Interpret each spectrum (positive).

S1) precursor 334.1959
86.092:15 147.081:19[C10H11O+ (C4H17N3O5 lost)] 160.133:100[C8H18NO2+ (C6H10N2O4 lost)] 173.128:15[C8H17N2O2+ (C6H11NO4 lost)] 175.073:17[C6H11N2O4+ (C8H17NO2 lost)] 213.045:14 247.166:30[C11H23N2O4+ (C3H5NO2 lost)] 270.141:20 316.190:19[C14H26N3O5+ (H2O lost)] 334.198:21[precursor]
Best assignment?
Ion C14H28N3O6+, likely [M+H]+ of C14H27N3O6; structure open. This scan alone may not settle the call. Elutes at 2.6 min.
Chance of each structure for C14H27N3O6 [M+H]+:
CCOC(=O)C(CC(C)C)NC(=O)C(CO)NC(=O)C(N)CO (in silico) (11%)
other (89%)

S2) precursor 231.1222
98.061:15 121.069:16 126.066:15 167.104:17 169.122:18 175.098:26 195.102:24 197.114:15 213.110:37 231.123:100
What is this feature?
Best ion formula, uncertain: C11H19O5+. This scan alone may not settle the call. Elutes at 2.6 min.

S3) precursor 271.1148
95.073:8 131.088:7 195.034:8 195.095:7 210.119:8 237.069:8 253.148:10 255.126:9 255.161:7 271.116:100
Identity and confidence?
The ion is C11H20NaO6+. Another ion of the same compound would help confirm this. Elutes at 2.6 min.

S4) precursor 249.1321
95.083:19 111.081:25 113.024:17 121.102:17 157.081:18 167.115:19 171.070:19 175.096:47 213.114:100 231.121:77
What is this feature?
Best ion formula, uncertain: C11H21O6+. Elutes at 2.6 min.

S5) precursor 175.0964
83.087:4[C6H11+ (C2H4O4 lost)] 84.087:2 111.081:16[C7H11O+ (CH2O2 + H2O lost)] 123.083:2 129.092:2[C7H13O2+ (CH2O2 lost)] 133.097:2 157.085:21[C8H13O3+ (H2O lost)] 158.088:2 159.075:4 175.097:100[precursor]
What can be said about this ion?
[M+H]+ of C8H14O4; best candidate, uncertain: Suberic acid, O=C(O)CCCCCCC(=O)O. This scan alone may not settle the call. Elutes at 2.7 min.
Chance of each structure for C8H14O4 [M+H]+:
Suberic acid, O=C(O)CCCCCCC(=O)O (56%)
other (44%)

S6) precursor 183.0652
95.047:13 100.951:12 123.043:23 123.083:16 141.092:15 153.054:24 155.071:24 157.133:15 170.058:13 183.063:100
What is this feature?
Ion C9H11O4+, likely [M+H]+ of C9H10O4; structure open. Elutes at 2.7 min.

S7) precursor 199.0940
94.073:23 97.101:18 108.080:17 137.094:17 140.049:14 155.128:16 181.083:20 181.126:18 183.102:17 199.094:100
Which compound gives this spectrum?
The ion is C8H16NaO4+. Another ion of the same compound would help confirm this. Elutes at 2.7 min.

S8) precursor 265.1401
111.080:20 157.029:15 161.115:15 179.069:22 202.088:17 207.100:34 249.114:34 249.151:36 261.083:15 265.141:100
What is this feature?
Best ion formula, uncertain: C15H21O4+. This scan alone may not settle the call. Elutes at 2.7 min.

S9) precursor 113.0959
87.046:15 95.084:67[C7H11+ (H2O lost)] 113.097:100[precursor]
Which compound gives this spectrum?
The ion is C7H13O+. This scan alone may not settle the call. Elutes at 2.7 min.
Chance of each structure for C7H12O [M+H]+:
2-methylcyclohexanone, CC1CCCCC1=O (12%)
other (88%)

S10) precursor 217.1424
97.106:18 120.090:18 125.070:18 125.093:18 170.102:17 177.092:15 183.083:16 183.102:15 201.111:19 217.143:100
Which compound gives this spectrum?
The ion is C11H21O4+. Another ion of the same compound would help confirm this. Elutes at 2.7 min.

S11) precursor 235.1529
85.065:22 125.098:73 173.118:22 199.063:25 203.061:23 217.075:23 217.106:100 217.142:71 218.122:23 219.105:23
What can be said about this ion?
The ion is C11H23O5+. This scan alone may not settle the call. Some main peaks are unassigned, so the spectrum may be mixed. Elutes at 2.7 min.

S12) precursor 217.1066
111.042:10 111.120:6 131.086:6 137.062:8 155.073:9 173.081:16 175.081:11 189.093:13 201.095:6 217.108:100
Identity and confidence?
Best ion formula, uncertain: C9H14N4NaO+. This scan alone may not settle the call. Elutes at 2.7 min.

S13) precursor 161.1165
95.082:14 97.101:35[C7H13+ (CH2O2 + H2O lost)] 98.105:14 103.942:17 107.088:44 125.095:50[C8H13O+ (2 H2O lost)] 126.101:20 143.107:100[C8H15O2+ (H2O lost)] 144.109:12 161.119:22[precursor]
What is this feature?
Ion C8H17O3+, likely [M+H]+ of C8H16O3; structure open. This scan alone may not settle the call. Elutes at 2.7 min.
Chance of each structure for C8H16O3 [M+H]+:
3-Hydroxyoctanoic acid, CCCCCC(O)CC(=O)O (23%)
8-Hydroxyoctanoic acid, O=C(O)CCCCCCCO (16%)
7-Hydroxyoctanoic acid, CC(O)CCCCCC(=O)O (9%)
other (52%)

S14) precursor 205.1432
97.065:25[C6H9O+ (C4H12O3 lost)] 123.078:17 141.091:100[C8H13O2+ (C2H8O2 lost)] 142.096:16 146.096:10 157.123:11[C9H17O2+ (CH4O2 lost)] 158.126:11 187.132:30[C10H19O3+ (H2O lost)] 188.136:26 205.140:20
Identity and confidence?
Ion C10H21O4+, likely [M+H]+ of C10H20O4; structure open. This scan alone may not settle the call. Elutes at 2.8 min.

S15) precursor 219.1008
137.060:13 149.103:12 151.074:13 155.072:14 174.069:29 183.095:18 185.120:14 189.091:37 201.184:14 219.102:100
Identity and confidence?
Best ion formula, uncertain: C13H15O3+. Elutes at 2.8 min.

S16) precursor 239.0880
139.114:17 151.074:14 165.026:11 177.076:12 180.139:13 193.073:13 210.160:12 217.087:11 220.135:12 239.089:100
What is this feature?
Best ion formula, uncertain: C10H16NaO5+. Another ion of the same compound would help confirm this. Elutes at 2.8 min.

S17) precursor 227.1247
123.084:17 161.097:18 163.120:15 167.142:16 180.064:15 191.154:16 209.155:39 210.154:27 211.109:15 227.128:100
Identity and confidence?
No confident formula. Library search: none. Elutes at 2.8 min.

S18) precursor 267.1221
135.087:14 157.067:13 175.075:31[C11H11O2+ (C3H8O3 lost)] 187.075:17[C12H11O2+ (C2H8O3 lost)] 219.100:13[C13H15O3+ (CH4O2 lost)] 231.136:14 249.113:100[C14H17O4+ (H2O lost)] 249.148:13 250.114:16 251.143:13
What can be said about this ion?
Best ion formula, uncertain: C14H19O5+. Elutes at 2.8 min.

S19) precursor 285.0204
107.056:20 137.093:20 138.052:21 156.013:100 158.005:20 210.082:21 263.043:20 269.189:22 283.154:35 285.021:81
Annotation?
[M+H]+ of C10H9ClN4O2S; best candidate, uncertain: Sulfachloropyridazine, Nc1ccc(S(=O)(=O)Nc2ccc(Cl)nn2)cc1. Some main peaks are unassigned, so the spectrum may be mixed. Elutes at 2.8 min.

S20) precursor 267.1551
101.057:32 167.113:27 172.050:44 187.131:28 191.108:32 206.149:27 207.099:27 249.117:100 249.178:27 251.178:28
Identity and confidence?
Best ion formula, uncertain: C13H24NaO4+. This scan alone may not settle the call. Some main peaks are unassigned, so the spectrum may be mixed. Elutes at 2.8 min.

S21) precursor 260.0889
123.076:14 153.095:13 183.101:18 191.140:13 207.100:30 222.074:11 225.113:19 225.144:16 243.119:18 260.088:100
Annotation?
Best ion formula, uncertain: C12H15NNaO4+. Another ion of the same compound would help confirm this. Elutes at 2.8 min.

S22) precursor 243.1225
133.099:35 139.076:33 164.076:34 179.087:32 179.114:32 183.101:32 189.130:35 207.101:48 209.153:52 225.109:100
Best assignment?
Losses from the precursor: 2 H2O to 207.101, C2H4O2 to 183.101. No confident formula. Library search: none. Elutes at 2.8 min.

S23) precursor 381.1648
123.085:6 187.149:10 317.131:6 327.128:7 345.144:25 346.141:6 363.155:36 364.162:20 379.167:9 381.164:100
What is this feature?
Losses from the precursor: H2O to 363.155, 2 H2O to 345.144. Candidate ion formulas, none certain: C18H25N2O7+ (74% of fragment height). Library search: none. Elutes at 2.8 min.

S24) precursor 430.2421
102.095:6 123.116:11[C9H15+] 173.080:13[C8H13O4+] 181.054:5 230.139:69[C11H20NO4+] 248.104:6 256.150:7 265.153:6 296.159:8 430.243:100[precursor]
What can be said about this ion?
[M+H]+ of C21H35NO8; best candidate, uncertain: COC(=O)CCC(=O)OCCN1C(C)(C)CC(OC(=O)CCC(=O)OC)CC1(C)C. This scan alone may not settle the call. Elutes at 2.9 min.
Chance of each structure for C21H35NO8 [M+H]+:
COC(=O)CCC(=O)OCCN1C(C)(C)CC(OC(=O)CCC(=O)OC)CC1(C)C (56%)
other (44%)

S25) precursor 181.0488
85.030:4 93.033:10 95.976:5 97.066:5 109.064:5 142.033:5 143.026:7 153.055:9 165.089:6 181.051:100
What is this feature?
Best ion formula, uncertain: C9H9O4+. Elutes at 2.9 min.

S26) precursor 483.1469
181.051:100[C9H9O4+] 182.055:14 199.063:9[C9H11O5+] 209.050:9 231.063:19[C13H11O4+] 267.154:10 287.141:10 343.110:25 344.108:11 385.122:9
What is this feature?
Ion C22H27O12+, likely [M+H]+ of C22H26O12; structure open. This scan alone may not settle the call. Elutes at 2.9 min.
Chance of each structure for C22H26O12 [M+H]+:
4-Hydroxy-2-methoxyphenol 1-O-(6-O-syringoyl)glucoside, COc1cc(O)ccc1OC1OC(COC(=O)c2cc(OC)c(O)c(OC)c2)C(O)C(O)C1O (16%)
COc1cc(OC2OC(COC(=O)c3cc(OC)c(O)c(OC)c3)C(O)C(O)C2O)ccc1O (9%)
other (75%)

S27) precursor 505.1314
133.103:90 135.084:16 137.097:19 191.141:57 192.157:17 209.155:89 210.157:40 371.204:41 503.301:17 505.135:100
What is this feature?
The ion is C22H26NaO12+. Another ion of the same compound would help confirm this. Elutes at 2.9 min.

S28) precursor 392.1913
146.103:9 160.060:10 167.076:11 172.063:11[C8H6N5+] 177.095:10 260.151:100[C13H18N5O+ (C5H8O4 lost)] 261.155:17 301.123:9 374.170:11 392.192:53[precursor]
What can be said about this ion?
Ion C18H26N5O5+, likely [M+H]+ of C18H25N5O5; structure open. This scan alone may not settle the call. Elutes at 2.9 min.
Chance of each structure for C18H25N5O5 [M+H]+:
CCCCCC(O)c1cnc2c3ncn(C4OC(CO)C(O)C4O)c3ncn12 (in silico) (17%)
CCCCCC(O)C#Cc1nc(N)c2ncn(C3OC(CO)C(O)C3O)c2n1 (10%)
other (73%)

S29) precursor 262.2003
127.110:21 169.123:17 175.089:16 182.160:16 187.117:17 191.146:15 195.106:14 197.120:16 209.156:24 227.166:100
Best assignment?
Best ion formula, uncertain: C13H28NO4+. Some main peaks are unassigned, so the spectrum may be mixed. Elutes at 2.9 min.

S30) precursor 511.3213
143.124:12 171.116:7 181.050:18[C9H9O4+] 265.138:7 267.157:100 268.159:15 269.138:7 275.093:8 332.862:8 509.254:8
Best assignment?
The ion is C26H48NaO8+. This scan alone may not settle the call. Elutes at 3.0 min.

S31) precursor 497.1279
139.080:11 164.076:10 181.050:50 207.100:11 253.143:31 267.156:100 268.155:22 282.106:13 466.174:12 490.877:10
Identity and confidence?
Best ion formula, uncertain: C22H25O13+. This scan alone may not settle the call. Some main peaks are unassigned, so the spectrum may be mixed. Elutes at 3.0 min.

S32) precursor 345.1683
133.064:32[C9H9O+] 137.059:100[C8H9O2+] 138.064:16 151.076:17[C9H11O2+ (C11H14O3 lost)] 162.075:17 163.075:48[C10H11O2+ (C10H14O3 lost)] 189.089:15[C12H13O2+ (C8H12O3 lost)] 263.103:15 295.132:43[C19H19O3+ (CH6O2 lost)] 327.156:29[C20H23O4+ (H2O lost)]
Annotation?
The ion is C20H25O5+. Elutes at 3.0 min.
Chance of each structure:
Secoisolariciresinol, COc1cc(CC(CO)C(CO)Cc2ccc(O)c(OC)c2)ccc1O as [M+H-H2O]+ (24%)
3,4-Divanillyltetrahydrofuran, COc1cc(CC2COCC2Cc2ccc(O)c(OC)c2)ccc1O as [M+H]+ (7%)
other (69%)

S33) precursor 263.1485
97.101:18[C7H13+ (C5H10O6 lost)] 107.084:8[C8H11+ (C4H12O6 lost)] 125.097:16[C8H13O+ (C4H10O5 lost)] 171.102:12[C9H15O3+ (C3H8O3 lost)] 189.112:40[C9H17O4+ (C3H6O2 lost)] 227.129:100[C12H19O4+ (2 H2O lost)] 227.163:10 228.131:18 245.140:81[C12H21O5+ (H2O lost)] 246.144:9
Annotation?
A weak lead: MG 9:1;O2, C12H22O6, [M+H]+. Elutes at 3.0 min.

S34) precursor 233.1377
105.070:17[C8H9+ (C3H12O5 lost)] 123.081:44[C8H11O+ (C3H10O4 lost)] 151.075:36[C9H11O2+ (C2H10O3 lost)] 169.091:20 170.094:17 179.106:15[C11H15O2+ (3 H2O lost)] 187.100:32 197.119:99[C11H17O3+ (2 H2O lost)] 215.128:100[C11H19O4+ (H2O lost)] 216.129:21
What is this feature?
Best ion formula, uncertain: C11H21O5+. Elutes at 3.0 min.

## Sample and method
Organism or sample type: Homo sapiens
Acquired on: maXis
Clinical group: healthy
Time: Week 9
Material: skin swab, upper back
Method: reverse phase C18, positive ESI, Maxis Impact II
Title: Lululemon clothes study
Tags: clothes, beauty
Accession: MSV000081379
